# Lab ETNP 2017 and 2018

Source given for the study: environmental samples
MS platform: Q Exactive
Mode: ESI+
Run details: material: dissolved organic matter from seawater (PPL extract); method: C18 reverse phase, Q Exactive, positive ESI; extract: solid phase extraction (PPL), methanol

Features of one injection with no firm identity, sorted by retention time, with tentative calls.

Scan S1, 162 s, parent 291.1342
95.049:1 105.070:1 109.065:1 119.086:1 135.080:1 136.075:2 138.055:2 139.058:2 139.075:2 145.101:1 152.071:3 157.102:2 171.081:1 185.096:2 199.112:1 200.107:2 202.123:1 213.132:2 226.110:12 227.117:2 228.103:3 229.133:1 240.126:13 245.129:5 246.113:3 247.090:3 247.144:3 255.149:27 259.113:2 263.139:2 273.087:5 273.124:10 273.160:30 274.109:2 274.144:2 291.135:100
Best ion formula, uncertain: C15H19N2O4+.

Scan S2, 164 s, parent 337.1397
99.044:3[C5H7O2+] 109.065:3[C7H9O+] 124.076:5[C7H10NO+] 157.101:4[C12H13+ (C4H8N2O6 lost)] 159.080:5[C11H11O+ (C5H10N2O5 lost)] 161.096:5[C11H13O+ (C5H8N2O5 lost)] 168.066:4[C8H10NO3+ (C8H11NO3 lost)] 175.075:4[C11H11O2+ (C5H10N2O4 lost)] 180.102:3[C10H14NO2+ (C6H7NO4 lost)] 185.096:4[C13H13O+ (C3H8N2O5 lost)] 199.112:4[C14H15O+ (C2H6N2O5 lost)] 203.106:5 213.090:4[C14H13O2+ (C2H8N2O4 lost)] 217.087:4[C13H13O3+ (C3H8N2O3 lost)] 227.107:5[C15H15O2+ (CH6N2O4 lost)] 230.118:3[C14H16NO2+ (C2H5NO4 lost)] 231.100:5 232.097:3[C13H14NO3+ (C3H7NO3 lost)] 255.100:4 259.106:5 273.117:8 274.108:5[C15H16NO4+ (CH5NO2 lost)] 275.139:5[C15H19N2O3+ (CH2O3 lost)] 277.117:5 291.092:5 291.132:11 292.119:3[C15H18NO5+ (CH3NO lost)] 293.150:6[C15H21N2O4+ (CO2 lost)] 301.115:9 302.103:4[C16H16NO5+ (H2O + NH3 lost)] 305.113:8[C15H17N2O5+ (CH4O lost)] 319.091:9 319.129:44[C16H19N2O5+ (H2O lost)] 319.165:11 320.115:8 337.140:100[C16H21N2O6+ (precursor)]
Best ion formula, uncertain: C16H21N2O6+.

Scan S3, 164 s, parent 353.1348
95.049:7[C6H7O+] 109.065:7[C7H9O+] 124.076:10[C7H10NO+] 138.055:7[C7H8NO2+] 138.092:8[C8H12NO+] 143.034:9[C6H7O4+] 143.085:8[C11H11+] 152.071:8[C8H10NO2+] 159.081:8[C11H11O+ (C5H10N2O6 lost)] 164.071:18[C9H10NO2+ (C7H11NO5 lost)] 171.043:8 173.096:11[C12H13O+ (C4H8N2O6 lost)] 182.081:9[C9H12NO3+ (C7H9NO4 lost)] 187.075:9[C12H11O2+ (C4H10N2O5 lost)] 201.090:12[C13H13O2+ (C3H8N2O5 lost)] 215.106:11 229.084:8 243.101:15[C15H15O3+ (CH6N2O4 lost)] 245.119:8 246.114:7[C14H16NO3+ (C2H5NO4 lost)] 261.115:8 271.098:17 275.098:10 289.114:25 290.103:11[C15H16NO5+ (CH5NO2 lost)] 291.133:11[C15H19N2O4+ (CH2O3 lost)] 293.112:12 299.096:8 307.126:26 317.111:37 318.098:11[C16H16NO6+ (H2O + NH3 lost)] 335.082:8 335.123:96[C16H19N2O6+ (H2O lost)] 335.160:30 336.110:14 353.134:100[C16H21N2O7+ (precursor)]
Best ion formula, uncertain: C16H21N2O7+.

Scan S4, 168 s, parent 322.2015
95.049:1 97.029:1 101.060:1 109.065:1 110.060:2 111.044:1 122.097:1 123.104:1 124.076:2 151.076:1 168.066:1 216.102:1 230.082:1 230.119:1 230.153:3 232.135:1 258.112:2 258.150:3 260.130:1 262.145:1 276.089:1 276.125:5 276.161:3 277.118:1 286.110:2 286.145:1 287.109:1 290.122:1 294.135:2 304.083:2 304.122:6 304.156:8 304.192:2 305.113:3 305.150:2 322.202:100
Ion C18H28NO4+, likely [M+H]+ of C18H27NO4; structure open.

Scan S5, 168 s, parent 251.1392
94.065:1 105.070:1 107.086:1 109.065:1 117.070:1 122.060:4[C7H8NO+ (C6H11NO2 lost)] 131.086:1 133.101:1 135.081:1 138.055:3[C7H8NO2+ (C6H11NO lost)] 139.086:1 140.071:13[C7H10NO2+ (C6H9NO lost)] 145.065:1 145.101:1 149.060:1 159.080:1 163.075:1 165.103:1 177.089:1 187.088:2 187.123:1 189.104:1 189.139:1 191.070:1 205.098:3[C11H13N2O2+ (C2H6O lost)] 205.135:5 207.113:1 215.083:13 215.118:13[C13H15N2O+ (2 H2O lost)] 219.112:1 223.144:2 233.092:37 233.129:48[C13H17N2O2+ (H2O lost)] 234.076:1 234.113:4[C13H16NO3+ (NH3 lost)] 251.139:100[C13H19N2O3+ (precursor)]
Ion C13H19N2O3+, likely [M+H]+ of C13H18N2O3; structure open.

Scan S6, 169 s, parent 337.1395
83.049:4[C5H7O+] 105.070:4[C8H9+] 109.065:4[C7H9O+] 124.076:4[C7H10NO+] 152.071:3[C8H10NO2+ (C8H11NO4 lost)] 157.102:5[C12H13+ (C4H8N2O6 lost)] 159.081:4[C11H11O+ (C5H10N2O5 lost)] 164.070:4[C9H10NO2+ (C7H11NO4 lost)] 171.081:3[C12H11O+ (C4H10N2O5 lost)] 171.117:3[C13H15+ (C3H6N2O6 lost)] 173.096:5[C12H13O+ (C4H8N2O5 lost)] 185.096:5[C13H13O+ (C3H8N2O5 lost)] 199.111:3[C14H15O+ (C2H6N2O5 lost)] 201.090:4 217.084:4 218.082:3[C12H12NO3+ (C4H9NO3 lost)] 227.106:4[C15H15O2+ (CH6N2O4 lost)] 230.118:4[C14H16NO2+ (C2H5NO4 lost)] 231.103:4[C14H15O3+ (C2H6N2O3 lost)] 255.101:4 259.104:4 273.118:9 274.108:5[C15H16NO4+ (CH5NO2 lost)] 275.139:7[C15H19N2O3+ (CH2O3 lost)] 277.118:7[C14H17N2O4+ (C2H4O2 lost)] 291.091:3 291.133:14 293.149:6[C15H21N2O4+ (CO2 lost)] 301.117:11 302.100:4 305.115:5 319.091:6 319.129:48[C16H19N2O5+ (H2O lost)] 319.167:8 320.114:8 337.139:100[C16H21N2O6+ (precursor)]
Best ion formula, uncertain: C16H21N2O6+.

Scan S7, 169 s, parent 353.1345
95.049:11[C6H7O+] 136.076:12[C8H10NO+] 138.091:14[C8H12NO+] 147.080:11[C10H11O+] 149.060:10[C9H9O2+] 157.101:14[C12H13+ (C4H8N2O7 lost)] 161.096:10[C11H13O+ (C5H8N2O6 lost)] 164.070:34[C9H10NO2+ (C7H11NO5 lost)] 171.117:11[C13H15+ (C3H6N2O7 lost)] 173.096:17[C12H13O+ (C4H8N2O6 lost)] 175.075:11[C11H11O2+ (C5H10N2O5 lost)] 185.096:10[C13H13O+ (C3H8N2O6 lost)] 187.111:10[C13H15O+ (C3H6N2O6 lost)] 189.091:13[C12H13O2+ (C4H8N2O5 lost)] 199.111:10[C14H15O+ (C2H6N2O6 lost)] 201.090:15[C13H13O2+ (C3H8N2O5 lost)] 215.106:12[C14H15O2+ (C2H6N2O5 lost)] 229.085:13[C14H13O3+ (C2H8N2O4 lost)] 243.101:19[C15H15O3+ (CH6N2O4 lost)] 246.112:13[C14H16NO3+ (C2H5NO4 lost)] 247.098:11 261.116:12 271.098:18 275.101:13 289.114:30 290.103:11[C15H16NO5+ (CH5NO2 lost)] 291.133:15 293.113:23[C14H17N2O5+ (C2H4O2 lost)] 307.126:34 317.110:36 318.099:12 335.084:13 335.123:100 335.161:38 336.109:23[C16H18NO7+ (NH3 lost)] 353.134:100[C16H21N2O7+ (precursor)]
Best ion formula, uncertain: C16H21N2O7+.

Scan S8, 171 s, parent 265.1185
175.123:3 188.094:3 192.103:3 201.105:3 203.118:11[C12H15N2O+ (CH2O3 lost)] 219.115:6 221.129:4[C12H17N2O2+ (CO2 lost)] 229.098:42[C13H13N2O2+ (2 H2O lost)] 229.132:7 234.077:2 237.124:2 247.108:86[C13H15N2O3+ (H2O lost)] 247.145:28 248.092:4[C13H14NO4+ (NH3 lost)] 248.128:3 265.119:100[C13H17N2O4+ (precursor)]
Ion C13H17N2O4+, likely [M+H]+ of C13H16N2O4; structure open.

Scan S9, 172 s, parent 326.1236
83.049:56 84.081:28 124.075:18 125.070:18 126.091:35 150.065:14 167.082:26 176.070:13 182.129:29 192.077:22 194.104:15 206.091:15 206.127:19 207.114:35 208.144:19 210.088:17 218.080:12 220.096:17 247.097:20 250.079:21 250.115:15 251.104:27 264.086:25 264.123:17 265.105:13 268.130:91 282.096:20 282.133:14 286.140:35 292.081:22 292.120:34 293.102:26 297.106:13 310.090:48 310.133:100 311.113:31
Ion formula C15H20NO7+; adduct and structure open. A better scan would help confirm this.

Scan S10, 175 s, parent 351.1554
95.049:3[C6H7O+] 99.044:3[C5H7O2+] 109.065:3[C7H9O+] 124.076:3[C7H10NO+] 131.085:3[C10H11+] 145.102:3 169.101:3[C13H13+ (C4H10N2O6 lost)] 171.117:3[C13H15+ (C4H8N2O6 lost)] 173.096:3[C12H13O+ (C5H10N2O5 lost)] 185.096:4[C13H13O+ (C4H10N2O5 lost)] 187.112:3[C13H15O+ (C4H8N2O5 lost)] 199.112:4[C14H15O+ (C3H8N2O5 lost)] 213.090:3 215.106:4 227.107:3[C15H15O2+ (C2H8N2O4 lost)] 241.085:4[C15H13O3+ (C2H10N2O3 lost)] 241.121:4 259.099:5 262.131:3 269.119:3 273.122:4 274.105:4 287.097:5 287.130:5 289.155:7[C16H21N2O3+ (CH2O3 lost)] 291.134:7[C15H19N2O4+ (C2H4O2 lost)] 305.108:6 305.148:8 307.167:4 315.092:3 315.132:11 319.130:7[C16H19N2O5+ (CH4O lost)] 333.106:13 333.145:36[C17H21N2O5+ (H2O lost)] 334.129:8[C17H20NO6+ (NH3 lost)] 351.156:100[C17H23N2O6+ (precursor)]
Best ion formula, uncertain: C17H23N2O6+. A better scan would help confirm this.
Chance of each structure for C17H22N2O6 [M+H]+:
- NC1C2C(CC(=O)O)OCC=C3CN4CCC1(C(=O)C(=O)O)C4CC32, p=0.10
- not listed, p=0.90

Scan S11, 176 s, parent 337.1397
109.065:3[C7H9O+] 138.091:4[C8H12NO+ (C8H9NO5 lost)] 152.070:4[C8H10NO2+ (C8H11NO4 lost)] 157.101:4[C12H13+ (C4H8N2O6 lost)] 159.080:3[C11H11O+ (C5H10N2O5 lost)] 168.066:4[C8H10NO3+ (C8H11NO3 lost)] 171.080:3[C12H11O+ (C4H10N2O5 lost)] 173.096:4[C12H13O+ (C4H8N2O5 lost)] 185.096:3[C13H13O+ (C3H8N2O5 lost)] 187.075:3[C12H11O2+ (C4H10N2O4 lost)] 199.111:4[C14H15O+ (C2H6N2O5 lost)] 203.106:3[C13H15O2+ (C3H6N2O4 lost)] 227.106:5[C15H15O2+ (CH6N2O4 lost)] 230.117:4[C14H16NO2+ (C2H5NO4 lost)] 245.119:4 247.145:6[C14H19N2O2+ (C2H2O4 lost)] 255.099:4 259.106:3 261.124:4[C14H17N2O3+ (C2H4O3 lost)] 264.107:3 273.078:3 273.119:8 274.107:6 275.139:8[C15H19N2O3+ (CH2O3 lost)] 277.118:6[C14H17N2O4+ (C2H4O2 lost)] 291.091:3 291.132:11 293.150:4[C15H21N2O4+ (CO2 lost)] 301.116:8 302.103:5[C16H16NO5+ (H2O + NH3 lost)] 305.113:9[C15H17N2O5+ (CH4O lost)] 319.090:5 319.129:38[C16H19N2O5+ (H2O lost)] 319.163:6 320.115:7 337.140:100[C16H21N2O6+ (precursor)]
Best ion formula, uncertain: C16H21N2O6+.

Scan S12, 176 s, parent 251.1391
109.065:2 117.070:2 119.086:2 121.065:2 124.076:2 131.086:2 135.080:2 145.065:2 148.075:2 159.080:3[C11H11O+ (C2H8N2O2 lost)] 159.118:2 161.096:2 161.108:2 163.075:4[C10H11O2+ (C3H8N2O lost)] 172.099:2 177.089:2 187.074:2 187.125:3 189.104:3 189.140:2 191.027:6 191.067:2 200.094:4 205.086:2 205.100:2 205.137:3 206.118:14[C12H16NO2+ (CH3NO lost)] 207.115:2 215.084:18 215.118:59[C13H15N2O+ (2 H2O lost)] 233.041:2 233.093:49 233.129:37[C13H17N2O2+ (H2O lost)] 234.075:2 234.112:3[C13H16NO3+ (NH3 lost)] 251.140:100[C13H19N2O3+ (precursor)]
Ion C13H19N2O3+, likely [M+H]+ of C13H18N2O3; structure open.

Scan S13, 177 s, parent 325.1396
83.049:9[C5H7O+] 122.071:12 123.080:9[C8H11O+] 124.076:30[C7H10NO+] 145.101:11 147.081:10[C10H11O+ (C5H10N2O5 lost)] 147.117:10[C11H15+ (C4H6N2O6 lost)] 159.080:11[C11H11O+ (C4H10N2O5 lost)] 161.096:9[C11H13O+ (C4H8N2O5 lost)] 173.096:13[C12H13O+ (C3H8N2O5 lost)] 175.076:10[C11H11O2+ (C4H10N2O4 lost)] 177.091:9[C11H13O2+ (C4H8N2O4 lost)] 189.090:11[C12H13O2+ (C3H8N2O4 lost)] 201.091:10[C13H13O2+ (C2H8N2O4 lost)] 205.084:9 215.106:14[C14H15O2+ (CH6N2O4 lost)] 218.118:12[C13H16NO2+ (C2H5NO4 lost)] 233.078:8 233.118:8 234.113:9[C13H16NO3+ (C2H5NO3 lost)] 243.101:11 244.097:9[C14H14NO3+ (CH7NO3 lost)] 261.073:8 261.121:21 262.108:17[C14H16NO4+ (CH5NO2 lost)] 263.139:8[C14H19N2O3+ (CH2O3 lost)] 265.118:11[C13H17N2O4+ (C2H4O2 lost)] 279.135:23[C14H19N2O4+ (CH2O2 lost)] 280.118:19[C14H18NO5+ (CH3NO lost)] 289.116:28 290.103:15[C15H16NO5+ (H2O + NH3 lost)] 307.087:11 307.128:83 307.171:24 308.113:28[C15H18NO6+ (NH3 lost)] 325.140:100[C15H21N2O6+ (precursor)]
Ion formula C15H21N2O6+; adduct and structure open.

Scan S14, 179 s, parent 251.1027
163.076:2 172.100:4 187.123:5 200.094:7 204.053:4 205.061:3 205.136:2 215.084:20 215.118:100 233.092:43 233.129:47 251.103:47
Best ion formula, uncertain: C12H15N2O4+.

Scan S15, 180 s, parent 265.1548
105.070:3 119.085:2 123.055:4 131.086:3 137.084:8 146.084:2 148.100:2 149.071:2 159.081:2 173.108:4[C11H13N2+ (C3H8O3 lost)] 174.079:24[C10H10N2O+•] 174.092:3 174.114:2 175.087:15[C10H11N2O+ (C4H10O2 lost)] 175.123:3 176.107:2 191.118:12[C11H15N2O+ (C3H6O2 lost)] 192.102:3 192.139:3 201.104:6 202.086:3 203.118:32[C12H15N2O+ (C2H6O2 lost)] 206.081:2 219.114:31[C12H15N2O2+ (C2H6O lost)] 220.097:3 221.129:2 229.098:9 229.134:7[C14H17N2O+ (2 H2O lost)] 233.128:4 237.124:55[C12H17N2O3+ (C2H4 lost)] 247.108:100 247.144:26[C14H19N2O2+ (H2O lost)] 248.092:3 248.128:4[C14H18NO3+ (NH3 lost)] 265.155:97[C14H21N2O3+ (precursor)]
Ion formula C14H21N2O3+; adduct and structure open.

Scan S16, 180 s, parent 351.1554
95.049:3[C6H7O+] 109.065:3[C7H9O+] 157.101:3[C12H13+ (C5H10N2O6 lost)] 159.080:2 171.081:2 173.096:3[C12H13O+ (C5H10N2O5 lost)] 176.143:4[C12H18N+ (C5H5NO6 lost)] 185.096:3[C13H13O+ (C4H10N2O5 lost)] 187.112:2 189.091:3[C12H13O2+ (C5H10N2O4 lost)] 197.097:2 199.112:2 213.089:2 215.106:3[C14H15O2+ (C3H8N2O4 lost)] 241.087:2 241.123:2 242.103:3[C11H16NO5+ (C6H7NO lost)] 259.099:4 260.114:4 269.118:3 273.122:4 287.095:5 287.131:4 289.155:4[C16H21N2O3+ (CH2O3 lost)] 291.134:3[C15H19N2O4+ (C2H4O2 lost)] 301.118:13[C16H17N2O4+ (CH6O2 lost)] 305.109:5 305.148:4 315.091:3 315.130:6 319.129:62[C16H19N2O5+ (CH4O lost)] 333.106:11 333.144:20[C17H21N2O5+ (H2O lost)] 333.183:3 334.130:3 351.156:100[C17H23N2O6+ (precursor)]
Best ion formula, uncertain: C17H23N2O6+.
